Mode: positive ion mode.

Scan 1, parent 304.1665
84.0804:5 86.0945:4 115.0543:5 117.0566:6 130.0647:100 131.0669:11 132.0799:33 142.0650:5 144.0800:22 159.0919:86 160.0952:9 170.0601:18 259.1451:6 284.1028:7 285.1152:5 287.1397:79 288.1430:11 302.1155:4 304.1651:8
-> [M+H]+ of C16H21N3O3; a weak lead is tryptophylvaline, CC(C)C(NC(=O)C(N)Cc1c[nH]c2ccccc12)C(=O)O or something close to it. Eluted at 2.0 min.
Chance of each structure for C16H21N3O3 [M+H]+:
tryptophylvaline, CC(C)C(NC(=O)C(N)Cc1c[nH]c2ccccc12)C(=O)O 0.54
Val-trp, CC(C)C(N)C(=O)NC(Cc1c[nH]c2ccccc12)C(=O)O 0.11
not listed 0.35
Peak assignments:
304.1651 precursor
287.1397 C16H19N2O3+
259.1451 C15H19N2O2+
170.0601 C11H8NO+
159.0919 C10H11N2+
144.0800 C10H10N+
142.0650 C10H8N+
132.0799 C9H10N+
130.0647 C9H8N+
115.0543 C9H7+
86.0945 C5H12N+
84.0804 C5H10N+

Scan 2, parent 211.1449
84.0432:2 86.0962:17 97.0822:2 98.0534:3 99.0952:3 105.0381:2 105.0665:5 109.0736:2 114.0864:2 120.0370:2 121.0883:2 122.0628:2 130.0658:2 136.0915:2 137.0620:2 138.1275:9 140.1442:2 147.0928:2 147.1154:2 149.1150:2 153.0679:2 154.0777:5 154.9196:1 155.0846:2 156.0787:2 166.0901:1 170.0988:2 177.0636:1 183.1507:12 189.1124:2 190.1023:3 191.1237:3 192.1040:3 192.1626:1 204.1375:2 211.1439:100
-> Tentative composition C11H19N2O2+. Eluted at 2.0 min.

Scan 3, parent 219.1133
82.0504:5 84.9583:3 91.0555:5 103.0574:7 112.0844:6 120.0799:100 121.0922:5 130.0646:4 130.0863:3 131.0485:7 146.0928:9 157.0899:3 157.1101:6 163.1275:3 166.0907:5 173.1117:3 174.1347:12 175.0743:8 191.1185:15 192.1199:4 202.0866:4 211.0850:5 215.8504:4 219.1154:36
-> Ion C12H15N2O2+, likely [M+H]+ of C12H14N2O2; structure open. Class: Carboxylic acids and derivatives. Eluted at 2.0 min.
Peak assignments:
191.1185 C11H15N2O+
175.0743 C11H11O2+
131.0485 C9H7O+
120.0799 C8H10N+
91.0555 C7H7+

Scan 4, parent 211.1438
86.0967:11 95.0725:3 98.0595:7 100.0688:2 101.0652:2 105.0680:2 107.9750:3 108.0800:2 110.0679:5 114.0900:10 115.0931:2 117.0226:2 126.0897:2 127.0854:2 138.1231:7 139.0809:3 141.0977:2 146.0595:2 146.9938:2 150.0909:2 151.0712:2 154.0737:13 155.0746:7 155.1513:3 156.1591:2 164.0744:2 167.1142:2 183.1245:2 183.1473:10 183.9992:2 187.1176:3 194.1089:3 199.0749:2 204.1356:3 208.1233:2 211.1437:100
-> [M+H]+ of C11H18N2O2; a weak lead is Cyclo(proline-leucine), CC(C)CC1NC(=O)C2CCCN2C1=O or something close to it. Eluted at 2.0 min.

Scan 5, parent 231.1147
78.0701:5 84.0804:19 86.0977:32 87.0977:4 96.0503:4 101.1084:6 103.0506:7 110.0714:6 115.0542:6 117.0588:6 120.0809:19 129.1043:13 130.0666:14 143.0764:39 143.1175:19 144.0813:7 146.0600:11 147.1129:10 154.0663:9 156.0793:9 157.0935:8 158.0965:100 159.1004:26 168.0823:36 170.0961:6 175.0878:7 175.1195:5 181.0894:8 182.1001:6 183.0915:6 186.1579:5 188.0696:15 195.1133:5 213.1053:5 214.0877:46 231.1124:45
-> Ion C13H15N2O2+, likely [M+H]+ of C13H14N2O2; structure open. Eluted at 2.1 min.
Chance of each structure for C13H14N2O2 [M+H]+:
Tetrahydroharman-3-carboxylic acid, CC1NC(C(=O)O)Cc2c1[nH]c1ccccc21 0.43
not listed 0.57
Peak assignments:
231.1124 precursor
214.0877 C13H12NO2+
188.0696 C11H10NO2+
183.0915 C12H11N2+
175.0878 C10H11N2O+
170.0961 C12H12N+
158.0965 C11H12N+
156.0793 C11H10N+
154.0663 C11H8N+
146.0600 C9H8NO+
120.0809 C8H10N+
115.0542 C9H7+
103.0506 C3H7N2O2+
84.0804 C5H10N+

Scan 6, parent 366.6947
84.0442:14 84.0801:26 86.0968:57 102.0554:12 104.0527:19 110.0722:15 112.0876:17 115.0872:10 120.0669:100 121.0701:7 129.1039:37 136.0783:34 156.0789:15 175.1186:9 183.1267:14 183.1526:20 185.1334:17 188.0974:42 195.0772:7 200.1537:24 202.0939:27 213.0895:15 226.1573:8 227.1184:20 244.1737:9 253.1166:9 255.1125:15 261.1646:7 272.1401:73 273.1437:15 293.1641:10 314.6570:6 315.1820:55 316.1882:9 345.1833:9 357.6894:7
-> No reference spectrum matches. No confident formula. Low-mass fragments fit 115.0872 C5H11N2O+, 102.0554 C4H8NO2+, 86.0968 C5H12N+, 84.0801 C5H10N+. Possible markers: 86.0968 (leucine or isoleucine immonium), 84.0801 (lysine or pipecolate immonium). Eluted at 2.1 min.

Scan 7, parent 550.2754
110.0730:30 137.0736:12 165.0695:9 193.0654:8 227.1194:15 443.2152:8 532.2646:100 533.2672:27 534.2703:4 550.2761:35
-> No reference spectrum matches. Ranked ion formulas (unconfirmed): C32H41NO5P+, score 0.83. The first would be C32H40NO5P as [M+H]+. Under C32H41NO5P+: fragment formulas: 532.2646 C32H39NO4P+, 193.0654 C14H9O+, 165.0695 C13H9+. Precursor loses H2O to 532.2646. Eluted at 2.1 min.

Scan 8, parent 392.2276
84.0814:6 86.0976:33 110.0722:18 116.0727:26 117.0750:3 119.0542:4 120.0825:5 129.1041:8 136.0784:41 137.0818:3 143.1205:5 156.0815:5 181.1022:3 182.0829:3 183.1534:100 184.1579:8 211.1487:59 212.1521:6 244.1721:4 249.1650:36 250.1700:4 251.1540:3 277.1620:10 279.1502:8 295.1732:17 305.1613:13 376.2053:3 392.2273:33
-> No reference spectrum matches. No confident formula. Low-mass fragments fit 86.0976 C5H12N+, 84.0814 C5H10N+. Possible markers: 86.0976 (leucine or isoleucine immonium). Eluted at 2.1 min.

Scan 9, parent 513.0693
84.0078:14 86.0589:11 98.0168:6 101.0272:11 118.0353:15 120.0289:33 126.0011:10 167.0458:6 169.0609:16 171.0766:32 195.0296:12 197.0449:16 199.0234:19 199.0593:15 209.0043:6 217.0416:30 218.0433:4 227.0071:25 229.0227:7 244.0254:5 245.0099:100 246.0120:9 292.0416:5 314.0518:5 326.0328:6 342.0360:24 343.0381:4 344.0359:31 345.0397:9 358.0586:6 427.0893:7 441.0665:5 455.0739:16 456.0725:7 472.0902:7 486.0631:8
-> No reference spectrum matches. No confident formula. Low-mass fragments fit 86.0589 C4H8NO+, 84.0078 C3H2NO2+. Eluted at 2.7 min.

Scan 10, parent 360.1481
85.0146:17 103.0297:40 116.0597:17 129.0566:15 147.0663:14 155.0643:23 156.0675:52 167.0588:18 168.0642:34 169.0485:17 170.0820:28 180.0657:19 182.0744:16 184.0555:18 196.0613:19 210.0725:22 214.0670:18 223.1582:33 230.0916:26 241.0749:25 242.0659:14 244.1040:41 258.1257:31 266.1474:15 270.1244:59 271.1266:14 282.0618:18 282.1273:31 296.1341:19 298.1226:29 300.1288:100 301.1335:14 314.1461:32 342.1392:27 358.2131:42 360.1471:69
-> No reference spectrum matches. No confident formula. Precursor loses H2O to 342.1392. Eluted at 3.2 min.

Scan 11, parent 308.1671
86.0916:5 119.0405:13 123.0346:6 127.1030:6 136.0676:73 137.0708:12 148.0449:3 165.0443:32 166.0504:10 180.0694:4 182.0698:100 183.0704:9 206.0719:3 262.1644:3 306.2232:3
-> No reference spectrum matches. Ranked ion formulas (unconfirmed): C12H26N3O4S+, score 0.08. Eluted at 3.2 min.

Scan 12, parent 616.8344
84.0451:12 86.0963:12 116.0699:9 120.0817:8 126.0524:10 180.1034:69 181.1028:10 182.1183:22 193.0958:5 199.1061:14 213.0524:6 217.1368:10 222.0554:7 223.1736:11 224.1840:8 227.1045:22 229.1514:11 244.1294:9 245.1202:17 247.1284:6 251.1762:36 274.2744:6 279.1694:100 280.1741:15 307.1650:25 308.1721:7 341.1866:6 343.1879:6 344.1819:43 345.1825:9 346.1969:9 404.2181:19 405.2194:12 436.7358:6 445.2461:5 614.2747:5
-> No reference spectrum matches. No confident formula. Low-mass fragments fit 116.0699 C5H10NO2+, 86.0963 C5H12N+, 84.0451 C4H6NO+. Eluted at 3.4 min.

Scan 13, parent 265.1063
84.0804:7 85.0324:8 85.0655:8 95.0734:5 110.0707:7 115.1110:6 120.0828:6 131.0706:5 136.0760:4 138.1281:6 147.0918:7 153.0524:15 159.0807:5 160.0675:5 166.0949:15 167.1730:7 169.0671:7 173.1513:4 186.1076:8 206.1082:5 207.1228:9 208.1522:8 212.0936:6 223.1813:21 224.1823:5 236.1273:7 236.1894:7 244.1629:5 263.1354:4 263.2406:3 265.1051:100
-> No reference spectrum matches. No confident formula. Low-mass fragments fit 84.0804 C5H10N+. Possible markers: 84.0804 (lysine or pipecolate immonium). Eluted at 3.4 min.

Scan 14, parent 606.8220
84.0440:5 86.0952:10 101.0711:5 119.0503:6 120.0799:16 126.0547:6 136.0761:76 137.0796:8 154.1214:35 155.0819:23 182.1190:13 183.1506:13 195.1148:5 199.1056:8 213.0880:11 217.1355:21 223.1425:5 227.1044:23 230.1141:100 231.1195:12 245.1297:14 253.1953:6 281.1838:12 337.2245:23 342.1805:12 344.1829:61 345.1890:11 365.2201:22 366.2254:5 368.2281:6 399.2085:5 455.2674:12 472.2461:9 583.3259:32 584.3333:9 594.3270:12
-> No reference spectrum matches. No confident formula. Low-mass fragments fit 101.0711 C4H9N2O+, 86.0952 C5H12N+. Eluted at 3.4 min.

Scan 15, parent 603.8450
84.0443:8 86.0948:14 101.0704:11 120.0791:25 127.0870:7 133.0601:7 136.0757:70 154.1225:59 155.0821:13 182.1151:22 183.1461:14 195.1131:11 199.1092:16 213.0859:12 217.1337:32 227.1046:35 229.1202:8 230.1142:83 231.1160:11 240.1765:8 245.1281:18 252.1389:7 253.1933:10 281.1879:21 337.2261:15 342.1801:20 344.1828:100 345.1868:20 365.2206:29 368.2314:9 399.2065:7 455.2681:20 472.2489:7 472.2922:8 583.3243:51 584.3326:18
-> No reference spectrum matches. No confident formula. Low-mass fragments fit 101.0704 C4H9N2O+, 86.0948 C5H12N+. Eluted at 3.4 min.

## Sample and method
Species: Staphylococcus haemolyticus
Acquired on: maXis 4G
This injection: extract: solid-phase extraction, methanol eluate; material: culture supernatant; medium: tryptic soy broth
Project: AMG Bloom Attack
Keywords: bacteria, cultures, bloom
